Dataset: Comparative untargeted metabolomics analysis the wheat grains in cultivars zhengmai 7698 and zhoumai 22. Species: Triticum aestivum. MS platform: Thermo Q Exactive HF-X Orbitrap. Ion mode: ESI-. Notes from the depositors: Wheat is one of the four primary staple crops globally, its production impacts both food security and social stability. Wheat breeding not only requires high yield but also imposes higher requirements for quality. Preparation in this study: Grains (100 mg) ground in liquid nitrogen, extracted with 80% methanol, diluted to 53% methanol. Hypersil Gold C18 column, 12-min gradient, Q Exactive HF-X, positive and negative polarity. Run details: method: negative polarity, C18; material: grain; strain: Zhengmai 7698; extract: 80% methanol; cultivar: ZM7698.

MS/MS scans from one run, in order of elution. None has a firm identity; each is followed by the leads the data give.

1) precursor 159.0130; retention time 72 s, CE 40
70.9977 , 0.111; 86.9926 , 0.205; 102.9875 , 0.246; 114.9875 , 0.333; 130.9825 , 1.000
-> Probably not a sample metabolite as such: magnesium adduct ion, MgC2H8O5Na-. Confidence 0.57. The spectrum may be mixed.

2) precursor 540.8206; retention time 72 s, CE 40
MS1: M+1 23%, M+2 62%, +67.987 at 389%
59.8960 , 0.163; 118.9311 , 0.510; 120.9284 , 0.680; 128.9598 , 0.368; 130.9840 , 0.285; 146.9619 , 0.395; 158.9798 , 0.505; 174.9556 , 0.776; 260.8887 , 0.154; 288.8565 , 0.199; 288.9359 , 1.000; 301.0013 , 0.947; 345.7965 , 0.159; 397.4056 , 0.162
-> Reads as inorganic or metal-containing ion. Confidence 0.80.

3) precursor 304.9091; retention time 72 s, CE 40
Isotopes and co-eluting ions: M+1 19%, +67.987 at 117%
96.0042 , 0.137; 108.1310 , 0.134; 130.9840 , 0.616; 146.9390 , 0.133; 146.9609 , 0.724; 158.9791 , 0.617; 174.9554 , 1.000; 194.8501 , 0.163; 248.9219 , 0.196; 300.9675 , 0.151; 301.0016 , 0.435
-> Reads as inorganic or metal-containing ion. Confidence 0.80.

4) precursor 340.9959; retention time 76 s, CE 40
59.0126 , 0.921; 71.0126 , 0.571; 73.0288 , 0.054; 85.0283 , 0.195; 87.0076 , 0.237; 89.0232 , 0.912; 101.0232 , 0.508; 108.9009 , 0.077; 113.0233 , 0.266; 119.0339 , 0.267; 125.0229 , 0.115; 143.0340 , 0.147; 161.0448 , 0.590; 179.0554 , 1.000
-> No annotation. The spectrum may be mixed.

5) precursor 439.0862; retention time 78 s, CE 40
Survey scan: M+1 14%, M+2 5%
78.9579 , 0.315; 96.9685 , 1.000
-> Peaks explained: 96.9685 H2O4P-, 78.9579 O3P-. Ion formula probably C12H24O15P-. Confidence 0.67.

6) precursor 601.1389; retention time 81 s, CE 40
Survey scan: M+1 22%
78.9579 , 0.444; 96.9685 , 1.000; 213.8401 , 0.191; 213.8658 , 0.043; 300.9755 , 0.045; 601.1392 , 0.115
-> Candidate ion formulas, none certain: C19H30N4O16P- 0.12.

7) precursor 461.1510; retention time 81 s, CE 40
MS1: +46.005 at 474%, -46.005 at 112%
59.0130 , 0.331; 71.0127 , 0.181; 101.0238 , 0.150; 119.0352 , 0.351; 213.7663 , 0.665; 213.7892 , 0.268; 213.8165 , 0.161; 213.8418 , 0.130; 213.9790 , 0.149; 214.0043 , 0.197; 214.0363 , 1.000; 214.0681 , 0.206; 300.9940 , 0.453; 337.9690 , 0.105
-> Ion formula probably C16H29O15-. This scan alone may not settle the call. Some main peaks are unassigned, so the spectrum may be mixed.

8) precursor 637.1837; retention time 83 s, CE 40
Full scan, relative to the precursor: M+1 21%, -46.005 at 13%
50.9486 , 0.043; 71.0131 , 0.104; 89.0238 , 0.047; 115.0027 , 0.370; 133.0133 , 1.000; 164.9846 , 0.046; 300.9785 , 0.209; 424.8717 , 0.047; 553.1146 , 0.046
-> Ion formula probably C22H37O21-. Another ion of the same compound would help confirm this. Confidence 0.83.

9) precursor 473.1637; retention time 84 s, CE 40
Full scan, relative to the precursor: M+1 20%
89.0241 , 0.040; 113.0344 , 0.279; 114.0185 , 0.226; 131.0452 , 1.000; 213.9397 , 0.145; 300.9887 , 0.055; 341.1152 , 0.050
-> Unassigned.

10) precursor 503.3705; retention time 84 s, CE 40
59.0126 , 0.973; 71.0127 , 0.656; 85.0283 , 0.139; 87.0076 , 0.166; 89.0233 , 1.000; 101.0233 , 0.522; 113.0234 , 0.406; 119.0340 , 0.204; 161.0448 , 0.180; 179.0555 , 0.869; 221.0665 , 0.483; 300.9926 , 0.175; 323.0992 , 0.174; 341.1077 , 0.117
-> Not annotated. The spectrum may be mixed.

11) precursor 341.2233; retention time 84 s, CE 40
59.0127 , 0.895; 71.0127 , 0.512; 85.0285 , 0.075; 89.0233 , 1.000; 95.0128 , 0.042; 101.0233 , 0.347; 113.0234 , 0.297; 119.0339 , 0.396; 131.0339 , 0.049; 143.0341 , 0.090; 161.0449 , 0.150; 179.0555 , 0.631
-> Unassigned. The spectrum may be mixed.

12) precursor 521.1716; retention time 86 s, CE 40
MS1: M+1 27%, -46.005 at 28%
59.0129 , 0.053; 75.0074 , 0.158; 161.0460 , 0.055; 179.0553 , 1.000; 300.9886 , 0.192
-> Ion formula probably C18H33O17-. Confidence 0.67.

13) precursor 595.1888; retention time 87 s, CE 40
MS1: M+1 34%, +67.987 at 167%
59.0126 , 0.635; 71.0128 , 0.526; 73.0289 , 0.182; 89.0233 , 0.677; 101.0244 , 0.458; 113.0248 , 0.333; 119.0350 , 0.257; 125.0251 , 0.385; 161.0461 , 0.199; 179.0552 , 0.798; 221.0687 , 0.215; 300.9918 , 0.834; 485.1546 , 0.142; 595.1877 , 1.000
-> Not annotated.

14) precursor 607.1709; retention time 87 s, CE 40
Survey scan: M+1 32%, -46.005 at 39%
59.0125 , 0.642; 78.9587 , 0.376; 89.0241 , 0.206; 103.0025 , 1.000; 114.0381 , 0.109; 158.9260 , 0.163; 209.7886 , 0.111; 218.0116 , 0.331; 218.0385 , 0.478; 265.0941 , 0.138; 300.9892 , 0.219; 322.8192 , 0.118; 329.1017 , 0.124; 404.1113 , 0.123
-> Ion formula probably C21H35O20-. Another ion of the same compound would help confirm this.

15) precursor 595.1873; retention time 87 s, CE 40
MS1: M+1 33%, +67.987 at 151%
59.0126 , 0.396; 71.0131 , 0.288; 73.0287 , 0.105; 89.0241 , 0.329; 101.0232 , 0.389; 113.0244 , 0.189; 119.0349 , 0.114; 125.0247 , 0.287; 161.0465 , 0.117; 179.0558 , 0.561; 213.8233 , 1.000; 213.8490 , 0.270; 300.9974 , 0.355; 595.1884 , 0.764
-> No annotation.
